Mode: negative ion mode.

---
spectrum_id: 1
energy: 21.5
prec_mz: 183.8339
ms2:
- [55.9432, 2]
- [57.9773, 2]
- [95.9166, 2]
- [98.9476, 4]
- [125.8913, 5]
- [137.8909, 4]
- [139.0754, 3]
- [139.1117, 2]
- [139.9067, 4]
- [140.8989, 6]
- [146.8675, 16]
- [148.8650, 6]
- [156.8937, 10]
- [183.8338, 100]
Reads as inorganic or metal-containing ion. (p = 0.80). RT 1804 s.

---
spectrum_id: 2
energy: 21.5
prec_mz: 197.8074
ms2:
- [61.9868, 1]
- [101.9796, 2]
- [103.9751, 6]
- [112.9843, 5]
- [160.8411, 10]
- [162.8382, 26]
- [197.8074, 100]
Reads as inorganic or metal-containing ion. (p = 0.80). RT 1803 s.

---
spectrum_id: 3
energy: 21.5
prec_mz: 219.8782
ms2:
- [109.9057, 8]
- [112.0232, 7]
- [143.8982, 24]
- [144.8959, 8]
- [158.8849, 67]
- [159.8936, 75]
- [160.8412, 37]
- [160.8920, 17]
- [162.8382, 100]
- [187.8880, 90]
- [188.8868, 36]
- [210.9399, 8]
Reads as inorganic or metal-containing ion. (p = 0.80). RT 1802 s.

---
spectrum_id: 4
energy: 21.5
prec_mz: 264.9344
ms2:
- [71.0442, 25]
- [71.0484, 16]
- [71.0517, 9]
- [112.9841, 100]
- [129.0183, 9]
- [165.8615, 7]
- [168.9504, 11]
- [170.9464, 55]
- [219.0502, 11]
Reads as inorganic or metal-containing ion. (p = 0.80). RT 1804 s.

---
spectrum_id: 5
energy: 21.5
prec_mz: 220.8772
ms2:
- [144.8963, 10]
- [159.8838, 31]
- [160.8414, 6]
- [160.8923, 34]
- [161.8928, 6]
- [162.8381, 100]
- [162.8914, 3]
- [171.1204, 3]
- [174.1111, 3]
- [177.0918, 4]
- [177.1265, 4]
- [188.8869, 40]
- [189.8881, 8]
Reads as inorganic or metal-containing ion. (p = 0.80) The spectrum may be mixed. RT 1802 s.

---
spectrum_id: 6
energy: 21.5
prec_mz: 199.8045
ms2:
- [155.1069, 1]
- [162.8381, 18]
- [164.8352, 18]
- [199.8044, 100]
Reads as inorganic or metal-containing ion. A better scan would help confirm this. (p = 0.78). RT 1803 s.

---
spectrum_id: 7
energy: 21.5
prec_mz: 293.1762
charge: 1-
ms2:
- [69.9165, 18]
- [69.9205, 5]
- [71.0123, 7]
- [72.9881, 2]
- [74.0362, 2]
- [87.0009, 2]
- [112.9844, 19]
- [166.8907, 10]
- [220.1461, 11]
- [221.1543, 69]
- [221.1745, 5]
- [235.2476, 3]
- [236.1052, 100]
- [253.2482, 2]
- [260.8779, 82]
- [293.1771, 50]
Ion C17H25O4-, likely [M-H]- of C17H26O4; structure open. A better scan would help confirm this. (p = 0.86). RT 1805 s.
Peak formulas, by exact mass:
- 293.1771: C17H25O4- (precursor)
- 236.1052: C13H16O4-•
- 221.1543: C14H21O2- (loss of C3H4O2)
- 220.1461: C14H20O2-•

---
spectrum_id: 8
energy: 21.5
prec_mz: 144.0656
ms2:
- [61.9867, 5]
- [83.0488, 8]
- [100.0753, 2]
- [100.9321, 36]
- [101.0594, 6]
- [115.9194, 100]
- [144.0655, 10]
Reads as inorganic or metal-containing ion. (p = 0.80). RT 1804 s.

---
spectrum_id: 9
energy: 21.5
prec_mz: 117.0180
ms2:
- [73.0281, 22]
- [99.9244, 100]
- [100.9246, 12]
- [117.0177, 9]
Reads as inorganic or metal-containing ion. (p = 0.80) The spectrum may be mixed. RT 1802 s.

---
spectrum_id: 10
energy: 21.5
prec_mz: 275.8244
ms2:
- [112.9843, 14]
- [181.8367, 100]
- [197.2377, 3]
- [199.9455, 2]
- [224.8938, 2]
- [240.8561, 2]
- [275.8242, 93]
Reads as inorganic or metal-containing ion. A better scan would help confirm this. (p = 0.78). RT 1802 s.

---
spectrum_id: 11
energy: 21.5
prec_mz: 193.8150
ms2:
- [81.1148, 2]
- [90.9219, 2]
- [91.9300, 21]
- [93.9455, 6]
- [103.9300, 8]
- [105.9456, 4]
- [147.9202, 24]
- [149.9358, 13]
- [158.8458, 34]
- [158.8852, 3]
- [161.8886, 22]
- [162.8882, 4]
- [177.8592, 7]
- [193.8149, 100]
Reads as inorganic or metal-containing ion. (p = 0.80) The spectrum may be mixed. RT 1804 s.

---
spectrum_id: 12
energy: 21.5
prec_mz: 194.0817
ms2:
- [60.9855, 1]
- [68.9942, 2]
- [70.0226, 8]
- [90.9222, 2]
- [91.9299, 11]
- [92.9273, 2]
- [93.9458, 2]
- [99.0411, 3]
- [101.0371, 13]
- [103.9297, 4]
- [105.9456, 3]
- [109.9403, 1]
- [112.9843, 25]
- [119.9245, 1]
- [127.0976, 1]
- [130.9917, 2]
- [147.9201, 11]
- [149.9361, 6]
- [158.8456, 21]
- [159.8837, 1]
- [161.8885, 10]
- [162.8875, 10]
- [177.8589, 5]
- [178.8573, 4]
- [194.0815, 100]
Reads as inorganic or metal-containing ion. A better scan would help confirm this. (p = 0.78) The spectrum may be mixed. RT 1803 s.

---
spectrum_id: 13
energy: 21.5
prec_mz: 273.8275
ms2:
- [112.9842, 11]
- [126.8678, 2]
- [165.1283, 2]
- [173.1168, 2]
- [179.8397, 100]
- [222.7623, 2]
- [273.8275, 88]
Reads as inorganic or metal-containing ion. A better scan would help confirm this. (p = 0.78). RT 1802 s.

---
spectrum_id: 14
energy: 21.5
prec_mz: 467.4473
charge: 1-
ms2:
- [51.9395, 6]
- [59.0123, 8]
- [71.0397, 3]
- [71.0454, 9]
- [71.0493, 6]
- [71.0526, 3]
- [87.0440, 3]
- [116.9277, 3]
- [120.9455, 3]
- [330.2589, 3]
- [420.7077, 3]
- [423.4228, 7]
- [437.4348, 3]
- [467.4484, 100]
Ion C30H59O3-, likely [M-H]- of C30H60O3; structure open. RT 1802 s.

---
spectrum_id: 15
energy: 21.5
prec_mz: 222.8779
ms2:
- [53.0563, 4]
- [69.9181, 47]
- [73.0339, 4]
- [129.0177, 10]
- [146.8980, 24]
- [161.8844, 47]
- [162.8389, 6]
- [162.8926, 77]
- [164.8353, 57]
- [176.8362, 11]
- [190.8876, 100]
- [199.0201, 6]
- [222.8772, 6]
Reads as inorganic or metal-containing ion. (p = 0.80). RT 1805 s.

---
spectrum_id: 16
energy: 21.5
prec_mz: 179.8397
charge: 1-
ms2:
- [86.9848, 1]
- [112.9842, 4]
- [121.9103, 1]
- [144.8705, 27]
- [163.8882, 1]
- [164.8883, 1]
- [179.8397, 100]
Reads as inorganic or metal-containing ion. (p = 0.80). RT 1804 s.

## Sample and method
Source: Solanum lycopersicum
Mass spectrometer: Thermo Q Exactive Plus Orbitrap
Preparation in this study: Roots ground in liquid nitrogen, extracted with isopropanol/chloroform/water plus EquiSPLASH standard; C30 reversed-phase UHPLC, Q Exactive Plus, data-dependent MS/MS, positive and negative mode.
Strain: Moneymaker
Method: C30 reversed phase, negative mode
Extract: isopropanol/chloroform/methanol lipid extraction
Material: roots
Treatment: control (no waterlogging)
Title: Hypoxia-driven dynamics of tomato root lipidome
